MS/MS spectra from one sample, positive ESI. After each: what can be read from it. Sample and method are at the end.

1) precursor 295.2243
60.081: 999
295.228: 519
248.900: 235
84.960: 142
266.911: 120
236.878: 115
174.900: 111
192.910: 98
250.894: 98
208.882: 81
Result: No annotation. Eluted at 910 s.

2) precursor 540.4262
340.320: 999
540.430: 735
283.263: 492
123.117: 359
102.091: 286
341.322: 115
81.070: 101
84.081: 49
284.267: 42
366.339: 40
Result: Formula candidates: C31H58NO6+ (71% of fragment height). Under C31H58NO6+: assigned ions: 340.320 C21H42NO2+, 283.263 C18H35O2+, 123.117 C9H15+, 81.070 C6H9+. Eluted at 918 s.

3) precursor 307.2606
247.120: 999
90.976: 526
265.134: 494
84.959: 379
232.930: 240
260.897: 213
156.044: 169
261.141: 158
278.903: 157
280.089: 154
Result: Not annotated. Eluted at 930 s.

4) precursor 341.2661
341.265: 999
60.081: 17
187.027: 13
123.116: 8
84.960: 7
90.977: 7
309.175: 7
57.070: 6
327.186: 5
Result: Ion formula C18H38NaO4+; adduct and structure open. Another ion of the same compound would help confirm this. Eluted at 934 s.

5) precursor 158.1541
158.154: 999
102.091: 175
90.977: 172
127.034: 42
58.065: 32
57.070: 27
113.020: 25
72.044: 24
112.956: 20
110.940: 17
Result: Ion formula probably C9H20NO+. Eluted at 935 s.

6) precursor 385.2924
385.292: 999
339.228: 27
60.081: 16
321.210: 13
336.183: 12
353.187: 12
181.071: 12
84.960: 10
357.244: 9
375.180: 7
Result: Ion formula C20H42NaO5+; adduct and structure open. Another ion of the same compound would help confirm this. Eluted at 938 s.

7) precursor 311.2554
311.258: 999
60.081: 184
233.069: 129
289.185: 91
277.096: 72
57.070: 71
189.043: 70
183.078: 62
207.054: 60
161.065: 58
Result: No annotation. Eluted at 946 s.

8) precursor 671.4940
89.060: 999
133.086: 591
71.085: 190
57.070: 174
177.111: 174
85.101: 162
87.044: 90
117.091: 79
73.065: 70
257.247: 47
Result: [M+H]+ of C34H70O12; a weak lead is CCCCCCCCCCCCOCCOCCOCCOCCOCCOCCOCCOCCOCCOCCOCCO or something close to it. Eluted at 949 s.
Peaks:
- 57.070: C4H9+
- 71.085: C5H11+
- 73.065: C4H9O+
- 85.101: C6H13+
- 87.044: C4H7O2+
- 89.060: C4H9O2+
- 117.091: C6H13O2+
- 133.086: C6H13O3+
- 177.111: C8H17O4+
- 257.247: C16H33O2+
Candidates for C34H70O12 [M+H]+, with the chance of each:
- CCCCCCCCCCCCOCCOCCOCCOCCOCCOCCOCCOCCOCCOCCOCCO 0.51
- something else 0.49

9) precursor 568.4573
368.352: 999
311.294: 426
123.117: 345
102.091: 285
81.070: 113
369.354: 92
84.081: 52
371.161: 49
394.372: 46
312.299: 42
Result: Formula candidates: C33H62NO6+ (71% of fragment height). Under C33H62NO6+: peaks explained: 368.352 C23H46NO2+, 311.294 C20H39O2+, 123.117 C9H15+, 81.070 C6H9+. Eluted at 951 s.

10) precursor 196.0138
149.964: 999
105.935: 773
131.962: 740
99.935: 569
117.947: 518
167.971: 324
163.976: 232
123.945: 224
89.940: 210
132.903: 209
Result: Likely inorganic or metal-containing ion. Eluted at 955 s.

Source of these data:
Organism or sample type: Mus musculus
Acquired on: Q Exactive HF
Study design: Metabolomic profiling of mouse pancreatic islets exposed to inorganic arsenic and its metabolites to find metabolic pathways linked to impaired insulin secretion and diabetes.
Material: pancreatic islets
Data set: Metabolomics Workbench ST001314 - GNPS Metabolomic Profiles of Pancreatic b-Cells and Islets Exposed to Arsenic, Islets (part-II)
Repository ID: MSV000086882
